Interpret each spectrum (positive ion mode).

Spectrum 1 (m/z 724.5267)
- 184.0736; 100.0
- 361.2736; 39.1 <C23H37O3+>
- 724.5290; 36.1 <precursor>
- 721.5627; 25.5
- 364.2584; 24.3
- 685.4308; 22.0
- 585.5204; 13.4 <C37H70NaO3+>
- 203.1822; 10.1
- 185.0751; 9.5
- 363.2833; 9.2
- 720.5578; 9.2
- 365.2696; 8.3 <C22H37O4+>
- 586.5259; 7.7
- 339.2830; 7.2
-> Ion formula probably C39H76NNaO7P+. This ion alone may not settle the call. Estimated probability 0.77. Observed at 698 s.

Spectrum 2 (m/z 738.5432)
- 184.0726; 100.0 <C5H15NO4P+>
- 361.2726; 29.2 <C23H37O3+>
- 378.2755; 27.5 <C19H41NO4P+>
- 185.0749; 21.6
- 738.5402; 21.5 <precursor>
- 601.5201; 18.9 <C39H69O4+>
- 734.5562; 18.3
- 735.5638; 14.0
- 186.0758; 10.9
- 597.5250; 10.8 <C40H69O3+>
- 97.1006; 10.6 <C7H13+>
- 600.5072; 10.2
- 598.5250; 8.8
- 293.2854; 6.7
-> Ion formula probably C42H77NO7P+. Likely class: Glycerophospholipids. Estimated probability 0.83. Observed at 698 s.

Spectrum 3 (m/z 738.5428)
- 184.0752; 100.0 <C12H10NO+>
- 738.5413; 20.9 <precursor>
- 601.5242; 20.7
- 185.0776; 19.1
- 361.2705; 17.7
- 186.0757; 17.3 <C8H12NO4+>
- 378.2750; 16.8 <C19H41NO4P+>
- 735.5595; 11.8
- 597.5148; 11.3
- 362.2798; 10.3 <C23H38O3+•>
- 164.0102; 9.9 <C4H7NO4P+>
- 599.5085; 8.6
- 736.5693; 8.3
- 120.9701; 7.9
-> Probably PC O-34:5, C42H76NO7P, as [M+H]+. Estimated probability 0.75. Observed at 697 s.

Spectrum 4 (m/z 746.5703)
- 184.0732; 100.0 <C5H15NO4P+>
- 746.5681; 28.8 <precursor>
- 603.5354; 17.9 <C39H71O4+>
- 744.5519; 15.3
- 361.2739; 8.1 <C23H37O3+>
- 185.0773; 7.4
- 743.5574; 7.0
- 390.2776; 6.2
- 609.5289; 5.7
- 604.5307; 5.6 <C38H70NO4+>
- 388.2960; 3.4
- 387.2777; 3.3
- 173.1315; 3.1
- 484.2824; 3.1
-> Ion C41H81NO8P+, likely [M+H]+ of C41H80NO8P; structure open. Likely class: Glycerophospholipids. Estimated probability 0.82. Observed at 695 s.

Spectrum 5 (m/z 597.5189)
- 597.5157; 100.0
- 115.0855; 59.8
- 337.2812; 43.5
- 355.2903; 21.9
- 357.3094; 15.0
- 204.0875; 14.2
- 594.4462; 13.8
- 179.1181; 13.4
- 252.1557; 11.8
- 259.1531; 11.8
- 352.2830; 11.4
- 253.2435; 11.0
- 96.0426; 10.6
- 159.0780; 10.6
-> No formula scored well. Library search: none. Observed at 697 s.

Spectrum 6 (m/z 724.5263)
- 184.0730; 100.0
- 724.5273; 36.0 <precursor>
- 361.2726; 31.6 <C23H37O3+>
- 685.4319; 22.5
- 721.5542; 20.1
- 364.2603; 17.3
- 363.2891; 9.6 <C23H39O3+>
- 337.2704; 8.7 <C19H38NaO3+>
- 585.5221; 8.0 <C37H70NaO3+>
- 720.5464; 8.0
- 362.2738; 6.9
- 279.2720; 6.5
- 586.5240; 6.5
- 583.5159; 6.4
-> Ion formula probably C39H76NNaO7P+. This ion alone may not settle the call. Estimated probability 0.71. Observed at 699 s.

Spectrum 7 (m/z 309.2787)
- 245.2260; 100.0 <C18H29+ (C2H8O2 lost)>
- 263.2364; 96.7 <C18H31O+ (C2H6O lost)>
- 309.2777; 61.9 <precursor>
- 264.2449; 36.2
- 213.1829; 25.4
- 81.0697; 24.4 <C6H9+>
- 95.0859; 19.4 <C7H11+>
- 133.1004; 17.1 <C10H13+>
- 189.1638; 15.6
- 135.1175; 15.2 <C10H15+>
- 246.2301; 15.2
- 179.1795; 15.0 <C13H23+>
- 147.1173; 14.8 <C11H15+>
- 167.1420; 14.4 <C11H19O+>
-> Ion C20H37O2+, likely [M+H]+ of C20H36O2; structure open. Likely class: Fatty Acyls. Estimated probability 0.83. Observed at 700 s.

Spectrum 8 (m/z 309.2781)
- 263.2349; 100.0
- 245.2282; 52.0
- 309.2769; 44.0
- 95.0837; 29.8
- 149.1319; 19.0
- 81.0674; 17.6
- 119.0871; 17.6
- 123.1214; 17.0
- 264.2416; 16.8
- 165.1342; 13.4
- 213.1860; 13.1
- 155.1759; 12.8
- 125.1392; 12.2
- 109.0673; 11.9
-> Composition C20H37O2+; not identified further. Observed at 699 s.

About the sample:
Species: Mus musculus
Acquired on: maXis
Preparation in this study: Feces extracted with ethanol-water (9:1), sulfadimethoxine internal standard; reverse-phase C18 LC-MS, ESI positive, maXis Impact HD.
Time: 11 months
Extract: ethanol-water (9:1)
Treatment: high-fat diet
Method: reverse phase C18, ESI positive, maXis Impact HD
Strain: C57Bl/6
Health: HCC
Antibiotics: none
Material: feces
Data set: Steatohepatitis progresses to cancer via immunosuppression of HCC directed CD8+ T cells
